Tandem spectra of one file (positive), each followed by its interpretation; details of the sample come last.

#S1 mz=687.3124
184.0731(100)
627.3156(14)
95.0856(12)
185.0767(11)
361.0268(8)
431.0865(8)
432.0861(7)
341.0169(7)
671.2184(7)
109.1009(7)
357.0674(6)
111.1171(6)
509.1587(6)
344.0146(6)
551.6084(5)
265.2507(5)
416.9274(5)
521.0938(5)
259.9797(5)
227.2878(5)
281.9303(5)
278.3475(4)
Small ions: 111.1171 C8H15+, 109.1009 C8H13+, 95.0856 C7H11+. Elutes at 33.7 min.

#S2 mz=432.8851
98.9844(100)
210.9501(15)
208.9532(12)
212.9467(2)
Likely inorganic or metal-containing ion. (p = 0.80). Elutes at 33.0 min.

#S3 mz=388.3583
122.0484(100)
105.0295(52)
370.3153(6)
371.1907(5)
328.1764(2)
Composition C26H46NO+; not identified further. A better scan would help confirm this. Elutes at 36.4 min.

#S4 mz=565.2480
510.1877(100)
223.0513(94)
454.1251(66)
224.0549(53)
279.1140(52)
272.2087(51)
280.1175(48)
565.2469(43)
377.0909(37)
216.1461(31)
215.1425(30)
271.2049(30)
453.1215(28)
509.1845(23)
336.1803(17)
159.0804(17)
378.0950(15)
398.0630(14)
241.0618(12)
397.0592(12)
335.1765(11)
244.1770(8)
Losses from the precursor: C4H8 to 509.1845. Elutes at 33.3 min.

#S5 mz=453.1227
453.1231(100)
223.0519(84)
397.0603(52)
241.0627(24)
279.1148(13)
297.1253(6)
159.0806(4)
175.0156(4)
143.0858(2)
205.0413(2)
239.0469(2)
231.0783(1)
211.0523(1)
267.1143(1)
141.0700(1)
Losses from the precursor: C4H8 to 397.0603. Formula candidates: C21H27O7P2+ (score 0.35, explains 100%). Elutes at 33.5 min.

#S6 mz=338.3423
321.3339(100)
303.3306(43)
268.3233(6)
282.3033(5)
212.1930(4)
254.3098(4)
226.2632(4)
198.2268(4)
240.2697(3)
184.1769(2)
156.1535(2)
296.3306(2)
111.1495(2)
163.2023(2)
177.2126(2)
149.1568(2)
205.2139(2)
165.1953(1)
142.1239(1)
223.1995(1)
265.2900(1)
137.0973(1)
Tentative composition C22H44NO+. A better scan would help confirm this. Some main peaks are unassigned, so the spectrum may be mixed. Elutes at 35.4 min.

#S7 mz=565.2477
509.1846(100) <C25H35O7P2+>
223.0515(71) <C11H12O3P+>
279.1144(63) <C15H20O3P+>
453.1228(62) <C21H27O7P2+>
271.2053(35) <C19H27O+>
565.2471(33) <C29H43O7P2+ (precursor)>
215.1428(31) <C15H19O+>
335.1770(16) <C19H28O3P+>
397.0590(13) <C17H19O7P2+>
159.0802(12) <C11H11O+>
377.0912(11) <C15H23O7P2+>
297.1247(8) <C15H22O4P+>
241.0622(7) <C11H14O4P+>
243.1742(7) <C17H23O+>
193.0411(7)
213.1635(7) <C16H21+>
231.0790(3)
175.0158(3)
205.0410(3)
187.1112(2)
197.1320(2)
281.1284(2)
Tentative composition C29H43O7P2+. (p = 0.58). Elutes at 33.3 min.

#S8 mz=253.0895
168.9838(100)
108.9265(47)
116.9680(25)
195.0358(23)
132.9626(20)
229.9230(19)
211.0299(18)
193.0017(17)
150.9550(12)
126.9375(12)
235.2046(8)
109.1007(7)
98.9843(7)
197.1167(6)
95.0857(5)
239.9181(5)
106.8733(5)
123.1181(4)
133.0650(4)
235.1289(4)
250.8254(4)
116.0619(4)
Small ions: 109.1007 C8H13+, 95.0857 C7H11+. Elutes at 35.7 min.

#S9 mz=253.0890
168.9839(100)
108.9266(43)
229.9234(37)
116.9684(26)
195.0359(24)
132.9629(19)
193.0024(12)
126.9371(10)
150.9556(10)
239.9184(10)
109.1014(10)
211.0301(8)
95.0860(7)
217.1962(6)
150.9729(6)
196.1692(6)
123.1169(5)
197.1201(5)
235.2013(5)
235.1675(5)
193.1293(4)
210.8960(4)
Small ions: 123.1169 C9H15+, 109.1014 C8H13+, 95.0860 C7H11+. Elutes at 32.9 min.

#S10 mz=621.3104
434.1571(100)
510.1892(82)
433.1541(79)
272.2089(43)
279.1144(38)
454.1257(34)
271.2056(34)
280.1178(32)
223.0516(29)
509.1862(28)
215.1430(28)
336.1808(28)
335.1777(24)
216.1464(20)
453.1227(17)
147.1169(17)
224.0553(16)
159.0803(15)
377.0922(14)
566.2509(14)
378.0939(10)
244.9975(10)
Composition C33H51O7P2+; not identified further. A better scan would help confirm this. Elutes at 34.1 min.

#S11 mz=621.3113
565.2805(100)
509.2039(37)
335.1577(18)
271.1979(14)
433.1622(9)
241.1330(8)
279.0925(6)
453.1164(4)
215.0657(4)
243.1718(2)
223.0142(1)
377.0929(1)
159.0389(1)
Composition C33H51O7P2+; not identified further. A better scan would help confirm this. Elutes at 34.7 min.

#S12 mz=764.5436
184.0730(100) <C5H15NO4P+>
185.0765(11)
186.0772(7)
339.2892(5) <C21H39O3+>
666.4597(4)
683.2249(3)
124.9999(2)
623.4966(2)
95.0857(1)
91.0540(1)
266.9726(1)
437.2025(1)
431.8181(1)
439.5205(1)
117.1274(1)
201.1662(1)
453.9893(1)
241.1951(1)
500.5233(1)
109.0678(1)
267.2154(1)
636.1010(1)
Tentatively the lipid PS 34:0 (C40H78NO10P, [M+H]+). A better scan would help confirm this. (p = 0.69). Elutes at 36.2 min.

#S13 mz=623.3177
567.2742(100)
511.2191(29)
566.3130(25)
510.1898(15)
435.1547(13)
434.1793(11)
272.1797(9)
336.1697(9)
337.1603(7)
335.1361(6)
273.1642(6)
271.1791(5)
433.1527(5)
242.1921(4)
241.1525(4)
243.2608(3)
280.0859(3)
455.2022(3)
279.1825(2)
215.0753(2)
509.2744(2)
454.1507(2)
Tentative composition C33H51O7P2+. The selected precursor is its M+2 isotope peak. Elutes at 33.2 min.

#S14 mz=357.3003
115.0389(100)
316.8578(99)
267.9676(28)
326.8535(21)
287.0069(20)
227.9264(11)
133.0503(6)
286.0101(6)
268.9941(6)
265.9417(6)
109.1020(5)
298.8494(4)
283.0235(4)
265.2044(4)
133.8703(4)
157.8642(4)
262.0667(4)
Tentative composition C21H41O4+. Elutes at 35.0 min.

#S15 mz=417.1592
417.1589(100) <C19H31O6P2+ (precursor)>
229.0023(28) <C5H11O6P2+>
147.1167(23) <C11H15+>
361.0961(13) <C15H23O6P2+>
305.0335(7) <C11H15O6P2+>
279.1144(6) <C15H20O3P+>
147.0204(6) <C5H8O3P+>
165.0309(6)
223.0515(6) <C11H12O3P+>
215.1428(5) <C15H19O+>
189.1637(3) <C14H21+>
117.0101(3)
161.1324(3) <C12H17+>
210.9918(2) <C5H9O5P2+>
361.1927(2)
159.0804(2) <C11H11O+>
159.0204(2) <C6H8O3P+>
91.0543(2) <C7H7+>
215.0830(1) <C10H16O3P+>
133.1011(1) <C10H13+>
241.0628(1)
271.2053(1)
[M+H]+ of C19H30O6P2; a weak lead is CC(C)(C)c1ccc(OP2OCC3(COP(O)OC3)CO2)c(C(C)(C)C)c1 or something close to it. (p = 0.51). Elutes at 33.8 min.
Candidates for C19H30O6P2 [M+H]+, with the chance of each: CC(C)(C)c1ccc(OP2OCC3(COP(O)OC3)CO2)c(C(C)(C)C)c1 0.35; none of these 0.65

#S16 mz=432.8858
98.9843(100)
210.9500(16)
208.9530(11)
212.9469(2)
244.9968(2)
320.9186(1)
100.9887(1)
Likely inorganic or metal-containing ion. (p = 0.80). Elutes at 35.3 min.

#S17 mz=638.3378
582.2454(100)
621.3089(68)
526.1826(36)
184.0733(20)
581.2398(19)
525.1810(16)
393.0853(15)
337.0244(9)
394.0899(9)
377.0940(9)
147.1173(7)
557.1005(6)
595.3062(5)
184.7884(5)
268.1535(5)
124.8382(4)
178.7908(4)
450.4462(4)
Tentative composition C33H54NO7P2+. Another ion of the same compound would help confirm this. Elutes at 33.1 min.

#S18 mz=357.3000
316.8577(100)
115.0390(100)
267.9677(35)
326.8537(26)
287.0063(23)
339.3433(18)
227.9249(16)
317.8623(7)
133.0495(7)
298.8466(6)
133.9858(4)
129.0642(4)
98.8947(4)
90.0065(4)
Tentative composition C21H41O4+. Some main peaks are unassigned, so the spectrum may be mixed. Elutes at 36.0 min.

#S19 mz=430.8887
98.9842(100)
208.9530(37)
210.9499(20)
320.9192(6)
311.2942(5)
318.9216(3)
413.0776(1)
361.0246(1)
Likely inorganic or metal-containing ion. (p = 0.80). Elutes at 34.3 min.

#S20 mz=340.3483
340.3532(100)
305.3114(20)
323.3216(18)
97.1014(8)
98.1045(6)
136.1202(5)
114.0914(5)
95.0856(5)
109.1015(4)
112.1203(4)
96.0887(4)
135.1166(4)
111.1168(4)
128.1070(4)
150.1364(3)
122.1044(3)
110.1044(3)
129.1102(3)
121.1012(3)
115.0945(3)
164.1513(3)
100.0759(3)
Losses from the precursor: NH3 to 323.3216, H2O + NH3 to 305.3114. Small ions: 135.1166 C10H15+, 128.1070 C7H14NO+, 121.1012 C9H13+, 114.0914 C6H12NO+, 111.1168 C8H15+, 109.1015 C8H13+, 100.0759 C5H10NO+, 97.1014 C7H13+, 95.0856 C7H11+. Elutes at 34.5 min.

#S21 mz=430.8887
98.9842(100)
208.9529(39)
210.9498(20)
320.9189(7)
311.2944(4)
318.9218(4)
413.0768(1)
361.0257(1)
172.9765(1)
Likely inorganic or metal-containing ion. (p = 0.80). Elutes at 35.4 min.

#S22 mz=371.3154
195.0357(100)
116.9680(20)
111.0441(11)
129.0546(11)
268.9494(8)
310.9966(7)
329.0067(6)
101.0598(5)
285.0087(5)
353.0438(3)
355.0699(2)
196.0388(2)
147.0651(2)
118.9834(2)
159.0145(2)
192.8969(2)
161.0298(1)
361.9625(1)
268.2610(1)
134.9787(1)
Composition C22H43O4+; not identified further. Some main peaks are unassigned, so the spectrum may be mixed. Elutes at 35.9 min.

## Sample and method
Source: Homo sapiens
Mass spectrometer: LTQ Orbitrap Velos
This injection: treatment: mock infection; strain: Calu-3; material: cultured lung cells, lipid extract; extract: MPLEx chloroform/methanol, organic phase (lipids); method: lipidomics LC-MS/MS, positive mode, C18 column, LTQ Orbitrap Velos; time: 24 h
Data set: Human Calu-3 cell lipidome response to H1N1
Keywords: omics, lipidomics, H7N9
